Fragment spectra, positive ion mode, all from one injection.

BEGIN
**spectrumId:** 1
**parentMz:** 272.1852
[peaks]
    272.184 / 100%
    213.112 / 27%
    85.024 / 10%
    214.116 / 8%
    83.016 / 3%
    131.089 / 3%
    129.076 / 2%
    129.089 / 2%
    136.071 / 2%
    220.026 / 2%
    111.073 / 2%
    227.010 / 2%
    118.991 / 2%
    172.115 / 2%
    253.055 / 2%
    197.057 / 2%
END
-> Ion formula probably C14H26NO4+. RT 2.6 min.
Annotated peaks: 272.184 C14H26NO4+ (precursor); 213.112 C11H17O4+; 129.089 C7H13O2+

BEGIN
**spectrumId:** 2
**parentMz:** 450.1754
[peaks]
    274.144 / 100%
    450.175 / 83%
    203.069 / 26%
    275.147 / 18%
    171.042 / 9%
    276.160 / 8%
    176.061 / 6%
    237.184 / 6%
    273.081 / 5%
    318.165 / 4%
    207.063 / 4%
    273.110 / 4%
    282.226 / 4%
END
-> Likely formula C22H27NO9 ([M+H]+, ion C22H28NO9+). Likely class: Organooxygen compounds. This scan alone may not settle the call. RT 2.7 min.
Annotated peaks: 450.175 C22H28NO9+ (precursor); 276.160 C16H22NO3+; 274.144 C16H20NO3+; 273.110 C16H17O4+; 207.063 C11H11O4+; 203.069 C12H11O3+; 171.042 C11H7O2+
Possible structures for C22H27NO9 [M+H]+ (probability): O=C(O)C1OC(Oc2cc(C=CC=CC(=O)N3CCCCC3)ccc2O)C(O)C(O)C1O: 0.16; O=C(O)C1OC(Oc2ccc(C=CC=CC(=O)N3CCCCC3)cc2O)C(O)C(O)C1O (in silico): 0.05; something else: 0.79

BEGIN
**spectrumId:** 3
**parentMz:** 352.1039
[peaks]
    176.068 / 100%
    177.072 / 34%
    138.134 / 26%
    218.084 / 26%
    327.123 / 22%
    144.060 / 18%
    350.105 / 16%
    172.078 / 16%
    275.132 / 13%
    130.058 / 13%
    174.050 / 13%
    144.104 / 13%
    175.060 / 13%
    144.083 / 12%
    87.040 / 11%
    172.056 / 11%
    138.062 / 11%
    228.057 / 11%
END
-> Ion formula probably C16H18NO8+. This scan alone may not settle the call. Much of the strong signal is not assigned to this ion. RT 2.5 min.

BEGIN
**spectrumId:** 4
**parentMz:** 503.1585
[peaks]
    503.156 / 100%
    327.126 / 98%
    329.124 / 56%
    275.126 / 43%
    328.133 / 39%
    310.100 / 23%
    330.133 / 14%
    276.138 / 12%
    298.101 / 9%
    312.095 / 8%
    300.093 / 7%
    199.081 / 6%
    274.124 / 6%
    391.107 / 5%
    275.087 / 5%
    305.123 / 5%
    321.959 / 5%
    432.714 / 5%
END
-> Tentatively O=C(O)C1OC(Oc2cnc3c(c2)CCc2cc(Cl)ccc2C3=C2CCNCC2)C(O)C(O)C1O or a related isomer (C25H27ClN2O7, [M+H]+). RT 2.5 min.
Annotated peaks: 503.156 C25H28ClN2O7+ (precursor); 329.124 C15H22ClN2O4+; 327.126 C19H20ClN2O+; 310.100 C19H17ClNO+; 305.123 C13H22ClN2O4+; 298.101 C11H21ClNO6+; 276.138 C19H18NO+; 275.126 C16H19O4+; 199.081 C6H15O7+
Possible structures for C25H27ClN2O7 [M+H]+ (probability): O=C(O)C1OC(Oc2cnc3c(c2)CCc2cc(Cl)ccc2C3=C2CCNCC2)C(O)C(O)C1O: 0.51; something else: 0.49

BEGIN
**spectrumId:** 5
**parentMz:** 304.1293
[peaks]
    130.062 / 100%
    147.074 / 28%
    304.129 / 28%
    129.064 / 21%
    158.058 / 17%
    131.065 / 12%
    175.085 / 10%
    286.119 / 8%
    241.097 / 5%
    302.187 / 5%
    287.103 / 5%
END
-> Tentatively indol-3-ylacetylglutamine, NC(=O)CCC(NC(=O)Cc1c[nH]c2ccccc12)C(=O)O (C15H17N3O4, [M+H]+). Likely class: Carboxylic acids and derivatives. RT 2.4 min.
Annotated peaks: 304.129 C15H18N3O4+ (precursor); 287.103 C15H15N2O4+; 286.119 C15H16N3O3+; 241.097 C14H13N2O2+; 175.085 C10H11N2O+; 158.058 C10H8NO+
Possible structures for C15H17N3O4 [M+H]+ (probability): indol-3-ylacetylglutamine, NC(=O)CCC(NC(=O)Cc1c[nH]c2ccccc12)C(=O)O: 0.66; NC(=O)CCC(NC(=O)Cc1cc2ccccc2[nH]1)C(=O)O: 0.05; something else: 0.29

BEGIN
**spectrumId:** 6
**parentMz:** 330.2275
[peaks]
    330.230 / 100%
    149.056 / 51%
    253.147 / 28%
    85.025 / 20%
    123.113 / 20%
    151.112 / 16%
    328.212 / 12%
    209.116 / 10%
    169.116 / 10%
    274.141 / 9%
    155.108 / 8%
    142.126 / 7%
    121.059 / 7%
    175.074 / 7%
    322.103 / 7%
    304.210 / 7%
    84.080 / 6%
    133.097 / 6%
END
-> Ion formula probably C17H32NO5+. This scan alone may not settle the call. RT 2.7 min.

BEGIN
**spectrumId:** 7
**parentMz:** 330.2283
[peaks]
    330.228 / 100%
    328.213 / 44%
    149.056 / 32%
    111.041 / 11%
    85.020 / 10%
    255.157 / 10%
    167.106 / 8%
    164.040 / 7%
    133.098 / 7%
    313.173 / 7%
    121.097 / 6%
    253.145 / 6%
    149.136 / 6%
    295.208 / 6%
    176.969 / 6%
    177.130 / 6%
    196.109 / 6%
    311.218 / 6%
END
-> Ion formula probably C17H32NO5+. This scan alone may not settle the call. RT 2.7 min.

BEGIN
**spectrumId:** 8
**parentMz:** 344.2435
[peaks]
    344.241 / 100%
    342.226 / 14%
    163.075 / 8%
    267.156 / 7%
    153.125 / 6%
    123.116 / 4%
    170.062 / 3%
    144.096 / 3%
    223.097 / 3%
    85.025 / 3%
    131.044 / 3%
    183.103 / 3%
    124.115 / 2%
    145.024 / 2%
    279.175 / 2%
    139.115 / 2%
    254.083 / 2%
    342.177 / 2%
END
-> Ion formula probably C18H34NO5+. The call may need more than this one scan. RT 2.7 min.

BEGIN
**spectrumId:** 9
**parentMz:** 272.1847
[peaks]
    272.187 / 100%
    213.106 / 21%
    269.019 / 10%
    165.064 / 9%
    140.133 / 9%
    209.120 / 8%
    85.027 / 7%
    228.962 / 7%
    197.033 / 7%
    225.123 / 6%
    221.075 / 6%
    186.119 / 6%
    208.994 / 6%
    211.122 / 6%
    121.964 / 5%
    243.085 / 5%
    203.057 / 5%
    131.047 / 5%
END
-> Ion formula C14H26NO4+; adduct and structure open. This scan alone may not settle the call. RT 2.6 min.

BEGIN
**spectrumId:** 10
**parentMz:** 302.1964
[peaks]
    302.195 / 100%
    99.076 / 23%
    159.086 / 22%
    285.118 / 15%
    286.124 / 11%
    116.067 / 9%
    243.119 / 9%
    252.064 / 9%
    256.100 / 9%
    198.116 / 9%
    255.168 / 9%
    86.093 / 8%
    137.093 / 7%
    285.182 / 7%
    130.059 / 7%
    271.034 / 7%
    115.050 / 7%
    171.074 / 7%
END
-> Ion formula probably C15H28NO5+. This scan alone may not settle the call. RT 2.4 min.

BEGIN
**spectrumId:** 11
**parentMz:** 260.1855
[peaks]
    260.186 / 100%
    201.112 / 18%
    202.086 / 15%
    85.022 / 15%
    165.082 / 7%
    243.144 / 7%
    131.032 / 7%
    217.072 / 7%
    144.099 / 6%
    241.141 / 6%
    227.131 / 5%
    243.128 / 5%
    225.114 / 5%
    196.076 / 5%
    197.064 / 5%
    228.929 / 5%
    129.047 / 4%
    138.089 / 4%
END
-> Ion formula probably C13H26NO4+. This scan alone may not settle the call. RT 2.5 min.

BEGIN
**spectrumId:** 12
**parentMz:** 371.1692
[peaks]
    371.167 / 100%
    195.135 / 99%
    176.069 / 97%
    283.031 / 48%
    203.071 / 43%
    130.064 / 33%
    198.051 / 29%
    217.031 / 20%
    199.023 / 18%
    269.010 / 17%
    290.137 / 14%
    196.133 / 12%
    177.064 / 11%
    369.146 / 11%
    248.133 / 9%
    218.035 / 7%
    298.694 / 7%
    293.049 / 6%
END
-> Ion formula probably C16H28NaO8+. Another ion of the same compound would help confirm this. RT 2.5 min.
Annotated peaks: 371.167 C16H28NaO8+ (precursor); 217.031 C6H10NaO7+; 203.071 C12H11O3+; 199.023 C8H7O6+; 195.135 C10H20NaO2+

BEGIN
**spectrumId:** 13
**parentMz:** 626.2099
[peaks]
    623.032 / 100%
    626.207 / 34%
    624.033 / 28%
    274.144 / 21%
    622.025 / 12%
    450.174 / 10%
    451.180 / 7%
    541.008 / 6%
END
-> Likely formula C28H35NO15 ([M+H]+, ion C28H36NO15+). Much of the strong signal is not assigned to this ion. RT 2.7 min.

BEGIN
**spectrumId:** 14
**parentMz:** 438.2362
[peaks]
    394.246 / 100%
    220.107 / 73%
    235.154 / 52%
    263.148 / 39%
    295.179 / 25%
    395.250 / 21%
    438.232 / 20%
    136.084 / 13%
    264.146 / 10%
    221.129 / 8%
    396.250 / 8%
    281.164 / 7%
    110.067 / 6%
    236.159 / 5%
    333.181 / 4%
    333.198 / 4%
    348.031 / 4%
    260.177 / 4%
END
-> Likely formula C20H31N5O6 ([M+H]+, ion C20H32N5O6+). Likely class: Carboxylic acids and derivatives. RT 2.5 min.
Annotated peaks: 438.232 C20H32N5O6+ (precursor); 394.246 C19H32N5O4+; 333.198 C15H29N2O6+; 333.181 C18H25N2O4+; 295.179 C19H23N2O+; 281.164 C18H21N2O+; 260.177 C15H22N3O+; 235.154 C12H19N4O+; 221.129 C12H17N2O2+; 220.107 C11H14N3O2+

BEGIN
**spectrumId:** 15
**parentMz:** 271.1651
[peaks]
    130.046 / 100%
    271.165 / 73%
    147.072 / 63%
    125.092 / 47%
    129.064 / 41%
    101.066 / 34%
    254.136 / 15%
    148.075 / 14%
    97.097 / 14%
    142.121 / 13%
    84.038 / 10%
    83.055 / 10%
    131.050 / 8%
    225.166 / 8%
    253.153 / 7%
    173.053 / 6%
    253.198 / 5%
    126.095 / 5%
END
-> Ion formula C13H23N2O4+; adduct and structure open. This scan alone may not settle the call. RT 2.8 min.

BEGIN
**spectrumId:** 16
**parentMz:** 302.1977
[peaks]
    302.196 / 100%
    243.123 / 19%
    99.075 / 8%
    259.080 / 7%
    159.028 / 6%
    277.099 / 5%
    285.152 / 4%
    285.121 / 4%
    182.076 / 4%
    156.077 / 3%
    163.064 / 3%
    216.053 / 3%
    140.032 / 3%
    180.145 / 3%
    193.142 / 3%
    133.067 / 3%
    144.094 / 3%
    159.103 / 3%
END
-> Ion formula probably C15H28NO5+. This scan alone may not settle the call. RT 2.5 min.

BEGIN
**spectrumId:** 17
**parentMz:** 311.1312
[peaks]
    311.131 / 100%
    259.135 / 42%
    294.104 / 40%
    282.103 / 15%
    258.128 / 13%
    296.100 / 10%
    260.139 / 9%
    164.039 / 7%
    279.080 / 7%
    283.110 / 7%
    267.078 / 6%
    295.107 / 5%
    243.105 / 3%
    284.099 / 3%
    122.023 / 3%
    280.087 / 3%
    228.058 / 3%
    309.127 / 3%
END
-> Likely Desloratadine, Clc1ccc2c(c1)CCc1cccnc1C2=C1CCNCC1 (C19H19ClN2, [M+H]+). Likely class: Benzazepines. RT 2.7 min.
Annotated peaks: 294.104 C19H17ClN+; 282.103 C18H17ClN+; 280.087 C18H15ClN+; 228.058 C14H11ClN+
Possible structures for C19H19ClN2 [M+H]+ (probability): Desloratadine, Clc1ccc2c(c1)CCc1cccnc1C2=C1CCNCC1: 0.80; Clc1ccc2c(c1)CCc1ccncc1C2=C1CCNCC1: 0.04; something else: 0.16

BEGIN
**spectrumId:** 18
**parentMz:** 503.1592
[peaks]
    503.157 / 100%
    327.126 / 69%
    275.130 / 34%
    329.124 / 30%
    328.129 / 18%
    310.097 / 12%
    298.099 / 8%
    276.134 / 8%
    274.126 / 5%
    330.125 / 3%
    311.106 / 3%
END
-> Tentatively O=C(O)C1OC(Oc2cnc3c(c2)CCc2cc(Cl)ccc2C3=C2CCNCC2)C(O)C(O)C1O or a related isomer (C25H27ClN2O7, [M+H]+). RT 2.5 min.
Annotated peaks: 503.157 C25H28ClN2O7+ (precursor); 329.124 C15H22ClN2O4+; 327.126 C19H20ClN2O+; 310.097 C19H17ClNO+; 298.099 C18H17ClNO+; 275.130 C16H20ClN2+; 274.126 C12H20NO6+
Possible structures for C25H27ClN2O7 [M+H]+ (probability): O=C(O)C1OC(Oc2cnc3c(c2)CCc2cc(Cl)ccc2C3=C2CCNCC2)C(O)C(O)C1O: 0.52; something else: 0.48

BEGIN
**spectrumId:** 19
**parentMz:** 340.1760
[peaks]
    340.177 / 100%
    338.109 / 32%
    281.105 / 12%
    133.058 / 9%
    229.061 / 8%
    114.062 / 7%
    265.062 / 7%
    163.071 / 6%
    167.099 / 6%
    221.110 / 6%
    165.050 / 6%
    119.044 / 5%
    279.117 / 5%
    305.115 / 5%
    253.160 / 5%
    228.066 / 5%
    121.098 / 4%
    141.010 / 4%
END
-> Ion formula probably C17H26NO6+. This scan alone may not settle the call. RT 2.4 min.

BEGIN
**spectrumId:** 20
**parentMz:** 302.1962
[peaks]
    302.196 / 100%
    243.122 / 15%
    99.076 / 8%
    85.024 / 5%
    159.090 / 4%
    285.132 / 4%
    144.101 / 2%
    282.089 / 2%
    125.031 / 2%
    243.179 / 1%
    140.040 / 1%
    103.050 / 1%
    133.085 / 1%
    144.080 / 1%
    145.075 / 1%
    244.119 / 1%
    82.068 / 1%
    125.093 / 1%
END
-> Tentatively the lipid CAR 8:1;O (C15H27NO5, [M+H]+). RT 2.4 min.
Annotated peaks: 302.196 C15H28NO5+ (precursor); 244.119 C11H18NO5+; 243.122 C12H19O5+; 144.101 C7H14NO2+; 144.080 C10H10N+; 133.085 C6H13O3+

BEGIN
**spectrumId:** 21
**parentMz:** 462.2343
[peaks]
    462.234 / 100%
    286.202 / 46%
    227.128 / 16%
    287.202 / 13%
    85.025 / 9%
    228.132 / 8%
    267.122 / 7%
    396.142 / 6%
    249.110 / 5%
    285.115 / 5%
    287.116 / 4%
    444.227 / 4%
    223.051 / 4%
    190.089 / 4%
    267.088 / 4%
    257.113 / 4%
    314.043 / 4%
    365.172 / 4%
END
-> Ion formula probably C21H36NO10+. May be an in-source fragment. RT 2.7 min.
Annotated peaks: 462.234 C21H36NO10+ (precursor); 286.202 C15H28NO4+; 285.115 C10H21O9+; 267.122 C14H19O5+; 249.110 C14H17O4+; 227.128 C12H19O4+

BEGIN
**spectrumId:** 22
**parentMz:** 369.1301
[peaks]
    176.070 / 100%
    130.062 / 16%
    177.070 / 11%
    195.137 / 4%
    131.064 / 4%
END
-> Ion formula probably C16H21N2O8+. RT 2.5 min.
Annotated peaks: 195.137 C12H19O2+; 176.070 C10H10NO2+
Possible structures for C16H17NO8 [M+NH4]+ (probability): Indolylacetylglucuronide, O=C(Cc1c[nH]c2ccccc12)OC1OC(C(=O)O)C(O)C(O)C1O: 0.23; O=C(O)Cc1cn(C2OC(C(=O)O)C(O)C(O)C2O)c2ccccc12 (in silico): 0.06; something else: 0.71

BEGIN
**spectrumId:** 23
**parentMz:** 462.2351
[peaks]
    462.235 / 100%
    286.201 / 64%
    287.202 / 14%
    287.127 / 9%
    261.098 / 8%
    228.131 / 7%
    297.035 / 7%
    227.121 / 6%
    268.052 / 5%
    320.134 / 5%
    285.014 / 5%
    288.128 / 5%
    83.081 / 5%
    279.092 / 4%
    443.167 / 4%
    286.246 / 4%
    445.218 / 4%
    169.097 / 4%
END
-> Losses from the precursor: C6H8O6 to 286.201. No confident formula. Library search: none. RT 2.7 min.

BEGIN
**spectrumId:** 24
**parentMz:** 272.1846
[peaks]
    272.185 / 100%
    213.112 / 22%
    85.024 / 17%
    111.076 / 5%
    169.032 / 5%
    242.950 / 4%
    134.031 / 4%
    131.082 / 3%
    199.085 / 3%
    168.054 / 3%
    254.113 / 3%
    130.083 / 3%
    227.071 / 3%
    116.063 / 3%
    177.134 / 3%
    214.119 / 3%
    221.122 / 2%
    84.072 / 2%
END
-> Likely formula C14H25NO4 ([M+H]+, ion C14H26NO4+). RT 2.6 min.

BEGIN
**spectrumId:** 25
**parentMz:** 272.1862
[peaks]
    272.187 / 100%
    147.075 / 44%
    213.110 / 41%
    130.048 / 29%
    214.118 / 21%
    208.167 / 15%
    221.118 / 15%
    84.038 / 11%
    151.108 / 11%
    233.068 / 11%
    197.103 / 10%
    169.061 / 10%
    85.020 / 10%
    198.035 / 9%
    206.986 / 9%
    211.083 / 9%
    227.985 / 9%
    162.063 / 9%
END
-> Ion formula probably C14H26NO4+. This scan alone may not settle the call. RT 2.7 min.

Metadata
Source: Homo sapiens
MS platform: maXis
Study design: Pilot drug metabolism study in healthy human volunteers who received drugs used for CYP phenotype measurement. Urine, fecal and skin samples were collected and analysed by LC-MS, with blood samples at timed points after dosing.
Material: urine
Clinical group: healthy
Data set: DrugMetabolism
